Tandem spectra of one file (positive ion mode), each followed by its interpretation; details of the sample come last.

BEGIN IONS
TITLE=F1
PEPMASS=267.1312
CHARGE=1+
267.132 999 C11H20N2NaO4+ precursor
209.128 68 C11H17N2O2+ loss of H3NaO2
208.060 84
203.079 84
169.134 179 C9H17N2O+ loss of C2H3NaO3
154.084 158 C6H13NNaO2+
154.048 655 C5H9NNaO3+
150.055 85 C8H8NO2+
136.062 919
124.039 133 C6H6NO2+
114.066 167
100.076 537 C5H10NO+
85.028 80 C4H5O2+
77.006 69
END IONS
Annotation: Likely formula C11H20N2O4 ([M+Na]+, ion C11H20N2NaO4+). Eluted at 0.4 min.

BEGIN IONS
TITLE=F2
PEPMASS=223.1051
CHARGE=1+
223.106 132 C9H16N2NaO3+ precursor
205.053 167
176.090 81
159.064 60
158.080 59
146.053 119
145.049 999
131.069 38
127.039 64 C6H7O3+ loss of C3H9N2Na
122.027 55
114.066 47
99.044 65 C5H7O2+
85.028 317 C4H5O2+
61.040 170
END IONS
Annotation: Tentative composition C9H16N2NaO3+. Another ion of the same compound would help confirm this. Eluted at 0.4 min.

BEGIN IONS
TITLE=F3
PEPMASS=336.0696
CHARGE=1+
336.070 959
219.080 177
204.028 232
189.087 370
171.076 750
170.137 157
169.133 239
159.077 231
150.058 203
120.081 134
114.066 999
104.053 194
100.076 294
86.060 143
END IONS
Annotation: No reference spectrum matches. Candidate ion formulas, none certain: C9H15N5O7P+ 0.18. Neutral losses: C5H8O4 to 204.028. Low-mass fragments fit 171.076 C7H11N2O3+, 159.077 C6H11N2O3+, 120.081 C8H10N+, 114.066 C4H8N3O+, 100.076 C5H10NO+, 86.060 C4H8NO+. Eluted at 0.4 min.

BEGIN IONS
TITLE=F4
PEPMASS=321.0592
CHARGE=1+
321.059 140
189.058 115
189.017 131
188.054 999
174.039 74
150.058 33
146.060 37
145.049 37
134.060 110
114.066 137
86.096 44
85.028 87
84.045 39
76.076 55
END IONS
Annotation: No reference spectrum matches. No confident formula. Neutral losses: C5H8O4 to 189.017. Low-mass fragments fit 114.066 C4H8N3O+, 85.028 C4H5O2+, 76.076 C3H10NO+. Eluted at 0.4 min.

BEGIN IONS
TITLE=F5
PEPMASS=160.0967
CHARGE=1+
160.097 999 C7H14NO3+ precursor
143.069 82
142.086 335 C7H12NO2+ loss of H2O
142.065 412
132.081 158
115.054 151
114.128 139
101.060 224 C5H9O2+ loss of C2H5NO
100.076 294 C5H10NO+ loss of C2H4O2
98.096 268 C6H12N+ loss of CH2O3
98.060 199 C5H8NO+ loss of C2H6O2
87.044 111 C4H7O2+ loss of C3H7NO
85.028 127 C4H5O2+ loss of C3H9NO
70.065 202 C4H8N+ loss of C3H6O3
END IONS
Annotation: Likely formula C7H13NO3 ([M+H]+, ion C7H14NO3+). Eluted at 0.4 min.

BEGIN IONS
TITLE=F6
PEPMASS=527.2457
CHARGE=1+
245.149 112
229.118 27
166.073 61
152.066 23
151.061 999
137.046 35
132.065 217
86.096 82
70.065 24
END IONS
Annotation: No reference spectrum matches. No confident formula. Low-mass fragments fit 151.061 C6H7N4O+, 132.065 C5H10NO3+, 86.096 C5H12N+. Eluted at 0.5 min.

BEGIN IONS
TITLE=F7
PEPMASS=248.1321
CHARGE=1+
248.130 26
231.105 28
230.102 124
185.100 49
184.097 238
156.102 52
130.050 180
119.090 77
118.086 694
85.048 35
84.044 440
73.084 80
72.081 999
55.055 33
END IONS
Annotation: Tentatively gamma-glutamylvaline, CC(C)C(NC(=O)CCC(N)C(=O)O)C(=O)O (C10H18N2O5, [M+H]+). What was isolated is the M+1 isotope of that ion. Eluted at 0.5 min.

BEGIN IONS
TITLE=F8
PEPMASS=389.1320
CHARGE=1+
389.132 329 C17H22N2NaO7+ precursor
316.115 190 C15H19NNaO5+ loss of C2H3NO2
298.104 159 C15H17NNaO4+ loss of C2H5NO3
213.123 39
173.042 999 C5H10NaO5+
167.090 39
166.086 213 C9H12NO2+
152.071 36
129.102 39
120.081 235 C8H10N+
114.066 107
113.021 154 C3H6NaO3+
86.096 43 C5H12N+
61.040 152
END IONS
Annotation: Tentative composition C17H22N2NaO7+. Eluted at 0.5 min.
Chance of each structure for C17H22N2O7 [M+Na]+: 0.49 O=C(O)C1Cc2c([nH]c3ccccc23)C(C(O)C(O)C(O)C(O)CO)N1 | 0.04 Tryptophan 2-C-mannoside, NC(Cc1c(C2OC(CO)C(O)C(O)C2O)[nH]c2ccccc12)C(=O)O | 0.47 none of these

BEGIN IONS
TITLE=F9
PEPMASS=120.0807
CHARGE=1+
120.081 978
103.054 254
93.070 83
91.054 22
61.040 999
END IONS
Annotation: The ion is C8H10N+. Possibly formed in the source. Eluted at 0.5 min.

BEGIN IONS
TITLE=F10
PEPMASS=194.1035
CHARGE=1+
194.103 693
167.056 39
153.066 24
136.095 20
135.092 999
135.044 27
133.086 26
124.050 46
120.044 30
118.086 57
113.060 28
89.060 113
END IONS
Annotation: Likely formula C8H11N5O ([M+H]+, ion C8H12N5O+). Eluted at 0.5 min.

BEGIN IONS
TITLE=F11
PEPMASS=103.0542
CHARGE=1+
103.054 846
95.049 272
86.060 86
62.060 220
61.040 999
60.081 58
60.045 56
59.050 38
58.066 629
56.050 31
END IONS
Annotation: The ion is C8H7+. Another ion of the same compound would help confirm this. Some main peaks are unassigned, so the spectrum may be mixed. Eluted at 0.5 min.

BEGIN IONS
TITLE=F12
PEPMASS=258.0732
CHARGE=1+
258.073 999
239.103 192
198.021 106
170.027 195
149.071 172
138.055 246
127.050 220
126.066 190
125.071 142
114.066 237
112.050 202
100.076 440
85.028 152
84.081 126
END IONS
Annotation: Tentative composition C9H17KNO5+. Another ion of the same compound would help confirm this. Eluted at 0.5 min.

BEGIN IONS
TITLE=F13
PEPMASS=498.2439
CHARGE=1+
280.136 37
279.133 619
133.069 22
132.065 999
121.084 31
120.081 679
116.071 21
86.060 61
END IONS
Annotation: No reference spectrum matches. Candidate ion formulas, none certain: C23H36N3O9+ 0.34. Low-mass fragments fit 132.065 C5H10NO3+, 120.081 C8H10N+, 86.060 C4H8NO+. Often a marker: 120.081 (phenylalanine immonium); isomers are possible. Eluted at 0.5 min.

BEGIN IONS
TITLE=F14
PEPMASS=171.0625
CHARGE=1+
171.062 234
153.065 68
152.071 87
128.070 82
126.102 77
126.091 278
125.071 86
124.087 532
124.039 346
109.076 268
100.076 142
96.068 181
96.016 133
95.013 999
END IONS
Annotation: Tentative composition C6H12NaO4+. A better scan would help confirm this. Some main peaks are unassigned, so the spectrum may be mixed. Eluted at 0.5 min.

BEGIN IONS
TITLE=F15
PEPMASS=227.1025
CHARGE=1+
227.103 268 C10H15N2O4+ precursor
209.091 216 C10H13N2O3+ loss of H2O
181.097 197 C9H13N2O2+ loss of CH2O2
169.133 58
163.097 51
149.071 35
116.071 999 C5H10NO2+
114.066 574
103.039 57 C4H7O3+
100.076 46 C5H10NO+
87.044 48 C4H7O2+
84.081 66 C5H10N+
84.044 538 C4H6NO+
70.065 375 C4H8N+
END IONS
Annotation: Tentatively PyroGlu-Pro, O=C1CCC(C(=O)N2CCCC2C(=O)O)N1 or a related isomer (C10H14N2O4, [M+H]+). Eluted at 0.5 min.
Chance of each structure: 0.55 PyroGlu-Pro, O=C1CCC(C(=O)N2CCCC2C(=O)O)N1 as [M+H]+ | 0.06 Glu-Pro, NC(CCC(=O)O)C(=O)N1CCCC1C(=O)O as [M+H-H2O]+ | 0.39 none of these

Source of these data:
Source: Homo sapiens
Mass spectrometer: Q Exactive
Preparation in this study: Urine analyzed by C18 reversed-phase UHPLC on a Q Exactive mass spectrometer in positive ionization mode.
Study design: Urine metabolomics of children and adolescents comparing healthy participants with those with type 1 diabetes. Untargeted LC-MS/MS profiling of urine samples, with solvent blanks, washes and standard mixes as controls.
Method: C18 RP-UHPLC positive mode, Q Exactive
Clinical group: type 1 diabetes
Material: urine
Title: SEED Grants - - Urine
Tags: GNPS, Urine, SEED Grants, Metabolomics
